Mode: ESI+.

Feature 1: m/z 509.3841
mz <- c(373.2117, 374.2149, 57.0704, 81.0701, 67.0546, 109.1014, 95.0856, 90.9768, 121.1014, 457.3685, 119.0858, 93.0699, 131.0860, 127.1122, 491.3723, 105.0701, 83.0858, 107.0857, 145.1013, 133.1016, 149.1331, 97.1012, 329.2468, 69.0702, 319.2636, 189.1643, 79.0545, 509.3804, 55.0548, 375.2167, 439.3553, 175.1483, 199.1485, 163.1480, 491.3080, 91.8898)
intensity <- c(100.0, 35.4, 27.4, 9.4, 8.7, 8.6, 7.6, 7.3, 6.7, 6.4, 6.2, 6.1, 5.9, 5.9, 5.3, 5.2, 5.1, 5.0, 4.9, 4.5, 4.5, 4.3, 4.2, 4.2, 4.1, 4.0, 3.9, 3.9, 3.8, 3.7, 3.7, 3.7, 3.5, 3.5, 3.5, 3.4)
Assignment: Tentative composition C30H53O6+. The call may need more than this one scan. Some main peaks are unassigned, so the spectrum may be mixed. RT 6.4 min.

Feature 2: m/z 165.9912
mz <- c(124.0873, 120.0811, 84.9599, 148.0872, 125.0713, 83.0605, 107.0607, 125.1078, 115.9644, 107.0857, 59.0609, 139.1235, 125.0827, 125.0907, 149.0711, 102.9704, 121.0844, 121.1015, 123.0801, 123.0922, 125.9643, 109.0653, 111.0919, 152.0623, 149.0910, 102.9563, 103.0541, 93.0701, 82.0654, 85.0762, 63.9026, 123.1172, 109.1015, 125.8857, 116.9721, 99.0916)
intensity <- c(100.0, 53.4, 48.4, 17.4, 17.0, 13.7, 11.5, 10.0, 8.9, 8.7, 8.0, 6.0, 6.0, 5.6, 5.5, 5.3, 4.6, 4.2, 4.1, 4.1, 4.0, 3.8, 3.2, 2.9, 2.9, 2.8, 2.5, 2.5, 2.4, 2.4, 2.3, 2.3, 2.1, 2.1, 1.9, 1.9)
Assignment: Not annotated. RT 6.4 min.

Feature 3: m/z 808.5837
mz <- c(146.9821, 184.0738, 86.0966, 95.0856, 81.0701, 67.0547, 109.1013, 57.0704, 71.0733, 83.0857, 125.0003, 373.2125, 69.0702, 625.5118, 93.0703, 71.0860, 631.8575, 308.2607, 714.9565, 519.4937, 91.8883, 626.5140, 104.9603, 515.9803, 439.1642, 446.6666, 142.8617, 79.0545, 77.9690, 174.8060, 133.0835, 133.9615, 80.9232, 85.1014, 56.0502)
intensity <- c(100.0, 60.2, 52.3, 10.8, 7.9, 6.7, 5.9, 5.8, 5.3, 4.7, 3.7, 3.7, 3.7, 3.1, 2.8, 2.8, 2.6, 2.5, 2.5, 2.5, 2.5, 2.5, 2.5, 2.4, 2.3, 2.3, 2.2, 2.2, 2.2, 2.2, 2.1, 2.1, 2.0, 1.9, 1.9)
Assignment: Tentative composition C44H84NNaO8P+. (p = 0.52). RT 6.4 min.
Peaks:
57.0704 = C4H9+
67.0547 = C5H7+
81.0701 = C6H9+
83.0857 = C6H11+
86.0966 = C5H12N+
95.0856 = C7H11+
109.1013 = C8H13+
146.9821 = C2H5NaO4P+

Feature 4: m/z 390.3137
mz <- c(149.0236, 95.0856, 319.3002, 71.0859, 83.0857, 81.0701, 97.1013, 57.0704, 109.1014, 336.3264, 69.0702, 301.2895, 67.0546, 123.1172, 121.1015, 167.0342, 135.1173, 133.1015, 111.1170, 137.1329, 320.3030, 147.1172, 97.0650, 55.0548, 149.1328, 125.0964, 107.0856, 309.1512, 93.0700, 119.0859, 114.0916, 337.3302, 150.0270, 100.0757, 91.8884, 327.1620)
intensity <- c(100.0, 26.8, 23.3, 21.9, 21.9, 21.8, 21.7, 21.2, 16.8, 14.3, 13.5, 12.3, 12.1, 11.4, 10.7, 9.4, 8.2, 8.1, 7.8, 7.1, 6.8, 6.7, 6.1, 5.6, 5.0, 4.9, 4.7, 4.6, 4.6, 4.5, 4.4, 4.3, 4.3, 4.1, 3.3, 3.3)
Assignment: Formula candidates: C21H45NO3P+ 0.46. By mass alone: 147.1172 C11H15+, 137.1329 C10H17+, 135.1173 C10H15+, 133.1015 C10H13+, 123.1172 C9H15+, 121.1015 C9H13+, 111.1170 C8H15+, 109.1014 C8H13+, 97.1013 C7H13+, 97.0650 C6H9O+, 95.0856 C7H11+, 83.0857 C6H11+, 81.0701 C6H9+, 71.0859 C5H11+, 69.0702 C5H9+, 67.0546 C5H7+, 57.0704 C4H9+, 55.0548 C4H7+. RT 6.5 min.

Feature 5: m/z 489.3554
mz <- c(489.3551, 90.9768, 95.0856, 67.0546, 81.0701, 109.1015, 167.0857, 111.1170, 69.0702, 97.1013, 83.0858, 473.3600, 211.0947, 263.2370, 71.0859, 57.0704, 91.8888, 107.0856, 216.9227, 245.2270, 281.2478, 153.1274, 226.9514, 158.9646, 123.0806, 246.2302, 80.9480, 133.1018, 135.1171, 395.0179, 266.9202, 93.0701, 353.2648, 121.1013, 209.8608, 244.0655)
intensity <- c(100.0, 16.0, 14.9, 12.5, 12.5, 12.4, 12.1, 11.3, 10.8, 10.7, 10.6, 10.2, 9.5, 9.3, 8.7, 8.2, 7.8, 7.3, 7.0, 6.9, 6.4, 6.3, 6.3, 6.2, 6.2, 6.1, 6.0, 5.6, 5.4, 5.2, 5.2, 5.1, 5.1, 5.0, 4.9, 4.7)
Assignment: Ion C28H50NaO5+, likely [M+Na]+ of C28H50O5; structure open. This ion alone may not settle the call. (p = 0.80). RT 6.5 min.
Peaks:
57.0704 = C4H9+
67.0546 = C5H7+
69.0702 = C5H9+
71.0859 = C5H11+
81.0701 = C6H9+
83.0858 = C6H11+
93.0701 = C7H9+
95.0856 = C7H11+
97.1013 = C7H13+
107.0856 = C8H11+
109.1015 = C8H13+
111.1170 = C8H15+
121.1013 = C9H13+
123.0806 = C8H11O+
133.1018 = C10H13+
135.1171 = C10H15+
153.1274 = C10H17O+
167.0857 = C13H11+
211.0947 = C9H16NaO4+
245.2270 = C18H29+
263.2370 = C18H31O+
281.2478 = C18H33O2+
489.3551 = precursor

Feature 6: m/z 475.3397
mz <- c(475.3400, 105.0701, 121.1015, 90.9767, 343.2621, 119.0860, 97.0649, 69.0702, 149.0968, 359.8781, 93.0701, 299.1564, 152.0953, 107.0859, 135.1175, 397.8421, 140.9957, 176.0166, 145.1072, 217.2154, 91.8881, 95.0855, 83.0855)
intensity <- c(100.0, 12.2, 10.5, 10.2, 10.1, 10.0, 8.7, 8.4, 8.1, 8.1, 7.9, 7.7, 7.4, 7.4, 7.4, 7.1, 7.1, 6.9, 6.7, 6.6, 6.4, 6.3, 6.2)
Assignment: Ion C27H48NaO5+, likely [M+Na]+ of C27H48O5; structure open. This ion alone may not settle the call. (p = 0.83). RT 6.5 min.
Peaks:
69.0702 = C5H9+
83.0855 = C6H11+
93.0701 = C7H9+
95.0855 = C7H11+
97.0649 = C6H9O+
105.0701 = C8H9+
107.0859 = C8H11+
119.0860 = C9H11+
121.1015 = C9H13+
135.1175 = C10H15+
149.0968 = C10H13O+
343.2621 = C21H36NaO2+ (loss of C6H12O3)
475.3400 = precursor

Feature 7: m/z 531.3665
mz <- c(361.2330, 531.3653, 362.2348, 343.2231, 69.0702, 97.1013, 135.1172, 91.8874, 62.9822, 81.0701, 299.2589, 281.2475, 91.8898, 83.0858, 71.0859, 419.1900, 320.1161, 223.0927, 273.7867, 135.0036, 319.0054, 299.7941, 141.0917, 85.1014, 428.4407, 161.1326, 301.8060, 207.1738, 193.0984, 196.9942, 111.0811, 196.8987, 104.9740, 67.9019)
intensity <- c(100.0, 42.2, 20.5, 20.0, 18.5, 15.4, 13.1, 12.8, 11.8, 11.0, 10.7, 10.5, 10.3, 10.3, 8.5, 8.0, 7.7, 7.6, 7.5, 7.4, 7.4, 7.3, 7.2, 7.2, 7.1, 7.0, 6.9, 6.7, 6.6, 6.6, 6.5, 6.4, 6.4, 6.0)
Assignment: Tentative composition C27H56KO7+. This ion alone may not settle the call. RT 6.5 min.

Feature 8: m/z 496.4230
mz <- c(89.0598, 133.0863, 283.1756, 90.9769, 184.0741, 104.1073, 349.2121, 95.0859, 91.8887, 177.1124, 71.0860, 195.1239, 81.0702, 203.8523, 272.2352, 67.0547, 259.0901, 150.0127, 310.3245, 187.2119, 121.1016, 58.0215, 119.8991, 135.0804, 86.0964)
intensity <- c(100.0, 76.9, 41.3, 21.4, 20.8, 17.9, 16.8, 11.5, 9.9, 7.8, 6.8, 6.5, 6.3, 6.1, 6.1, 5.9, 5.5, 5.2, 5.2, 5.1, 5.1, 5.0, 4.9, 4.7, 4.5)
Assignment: Ion C26H58NO7+, likely [M+NH4]+ of C26H54O7; structure open. (p = 0.85). RT 6.5 min.
Peaks:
67.0547 = C5H7+
71.0860 = C5H11+
81.0702 = C6H9+
95.0859 = C7H11+
121.1016 = C9H13+
135.0804 = C9H11O+
195.1239 = C8H19O5+
283.1756 = C12H27O7+
Structure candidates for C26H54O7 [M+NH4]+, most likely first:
3,6,9,12,15,18-Hexaoxadotriacontan-1-ol, CCCCCCCCCCCCCCOCCOCCOCCOCCOCCOCCO, p=30%
CCCCCCCCCCCCC(C)OCCOCCOCCOCCOCCOCCO (in silico), p=7%
other, p=63%

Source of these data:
Source: Homo sapiens
MS platform: Q Exactive
Study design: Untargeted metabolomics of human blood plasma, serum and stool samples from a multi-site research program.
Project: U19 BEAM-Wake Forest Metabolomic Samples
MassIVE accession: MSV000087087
